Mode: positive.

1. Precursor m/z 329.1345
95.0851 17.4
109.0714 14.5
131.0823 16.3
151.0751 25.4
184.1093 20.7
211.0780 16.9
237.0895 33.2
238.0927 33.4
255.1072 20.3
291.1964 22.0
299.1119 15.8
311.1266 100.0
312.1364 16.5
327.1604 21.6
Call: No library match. No confident formula. Low-mass fragments fit 95.0851 C7H11+. RT = 181 s

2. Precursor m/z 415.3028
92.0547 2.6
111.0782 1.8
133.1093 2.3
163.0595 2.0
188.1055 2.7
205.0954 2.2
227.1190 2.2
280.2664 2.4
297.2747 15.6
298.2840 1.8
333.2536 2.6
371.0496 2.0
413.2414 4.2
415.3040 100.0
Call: Composition C21H44NaO6+; not identified further. Another ion of the same compound would help confirm this. RT = 378 s

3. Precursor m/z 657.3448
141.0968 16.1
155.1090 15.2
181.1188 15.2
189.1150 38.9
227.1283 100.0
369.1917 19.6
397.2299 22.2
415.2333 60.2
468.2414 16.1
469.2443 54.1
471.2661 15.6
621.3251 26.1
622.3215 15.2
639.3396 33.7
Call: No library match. No confident formula. Losses from the precursor: 2 H2O to 621.3251. RT = 327 s

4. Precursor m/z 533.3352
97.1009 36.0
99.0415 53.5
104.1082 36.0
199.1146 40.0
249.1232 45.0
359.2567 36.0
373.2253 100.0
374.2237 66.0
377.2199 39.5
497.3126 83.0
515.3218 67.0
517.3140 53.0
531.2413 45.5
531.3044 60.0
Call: Tentative composition C27H49O10+. This scan alone may not settle the call. Some main peaks are unassigned, so the spectrum may be mixed. RT = 298 s

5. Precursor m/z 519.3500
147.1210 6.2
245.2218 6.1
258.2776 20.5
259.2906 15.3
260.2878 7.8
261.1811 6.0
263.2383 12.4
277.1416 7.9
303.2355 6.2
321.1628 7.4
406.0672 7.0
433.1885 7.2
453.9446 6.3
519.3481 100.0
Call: Tentative composition C25H52NaO9+. Another ion of the same compound would help confirm this. RT = 337 s

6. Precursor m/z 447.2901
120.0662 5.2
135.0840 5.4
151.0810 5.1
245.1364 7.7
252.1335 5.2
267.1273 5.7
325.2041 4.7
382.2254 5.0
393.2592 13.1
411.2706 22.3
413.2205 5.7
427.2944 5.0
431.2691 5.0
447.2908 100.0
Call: Tentative composition C21H44NaO8+. Another ion of the same compound would help confirm this. RT = 251 s

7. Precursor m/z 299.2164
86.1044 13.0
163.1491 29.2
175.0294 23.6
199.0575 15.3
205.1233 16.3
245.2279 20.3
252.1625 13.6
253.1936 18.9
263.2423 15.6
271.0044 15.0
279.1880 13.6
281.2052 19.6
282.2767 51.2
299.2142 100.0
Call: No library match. No confident formula. Losses from the precursor: H2O to 281.2052. Low-mass fragments fit 163.1491 C12H19+. RT = 333 s

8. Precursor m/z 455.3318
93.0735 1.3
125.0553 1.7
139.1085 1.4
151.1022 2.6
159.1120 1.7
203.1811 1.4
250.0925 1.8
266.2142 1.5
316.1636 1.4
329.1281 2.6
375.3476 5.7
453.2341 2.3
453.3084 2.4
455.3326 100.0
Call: Tentative composition C24H48NaO6+. Another ion of the same compound would help confirm this. RT = 453 s

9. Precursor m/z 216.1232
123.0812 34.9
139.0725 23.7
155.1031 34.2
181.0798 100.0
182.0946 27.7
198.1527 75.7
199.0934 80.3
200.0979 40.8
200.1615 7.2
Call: Tentative composition C10H18NO4+. RT = 146 s

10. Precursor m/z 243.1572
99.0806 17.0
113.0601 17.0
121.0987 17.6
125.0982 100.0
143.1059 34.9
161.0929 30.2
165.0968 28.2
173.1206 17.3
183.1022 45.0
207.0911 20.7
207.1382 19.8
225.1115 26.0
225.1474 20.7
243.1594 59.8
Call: Tentative composition C13H23O4+. This scan alone may not settle the call. Some main peaks are unassigned, so the spectrum may be mixed. RT = 180 s

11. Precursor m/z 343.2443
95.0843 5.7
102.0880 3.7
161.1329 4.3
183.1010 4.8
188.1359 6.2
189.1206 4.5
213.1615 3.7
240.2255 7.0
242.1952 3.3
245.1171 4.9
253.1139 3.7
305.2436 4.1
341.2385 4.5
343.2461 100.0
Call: Composition C17H36NaO5+; not identified further. Another ion of the same compound would help confirm this. RT = 335 s

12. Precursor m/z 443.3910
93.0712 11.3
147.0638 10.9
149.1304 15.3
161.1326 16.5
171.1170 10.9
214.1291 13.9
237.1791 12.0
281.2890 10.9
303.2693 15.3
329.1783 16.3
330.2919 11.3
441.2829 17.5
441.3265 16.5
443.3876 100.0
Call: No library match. No confident formula. Low-mass fragments fit 171.1170 C13H15+, 161.1326 C12H17+. RT = 499 s

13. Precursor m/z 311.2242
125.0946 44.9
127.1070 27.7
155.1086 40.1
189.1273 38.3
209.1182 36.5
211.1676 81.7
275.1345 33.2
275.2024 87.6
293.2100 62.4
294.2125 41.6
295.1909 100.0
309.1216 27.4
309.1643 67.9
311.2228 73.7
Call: Composition C18H31O4+; not identified further. This scan alone may not settle the call. RT = 233 s

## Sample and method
Sample origin: Homo sapiens
Acquired on: maXis
Study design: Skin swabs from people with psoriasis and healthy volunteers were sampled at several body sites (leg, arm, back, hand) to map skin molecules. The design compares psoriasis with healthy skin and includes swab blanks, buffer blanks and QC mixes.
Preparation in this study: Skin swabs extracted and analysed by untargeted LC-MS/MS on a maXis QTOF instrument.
Clinical group: psoriasis
Material: skin swab
Study: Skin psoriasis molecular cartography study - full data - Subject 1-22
Keywords: Skin, Psoriasis
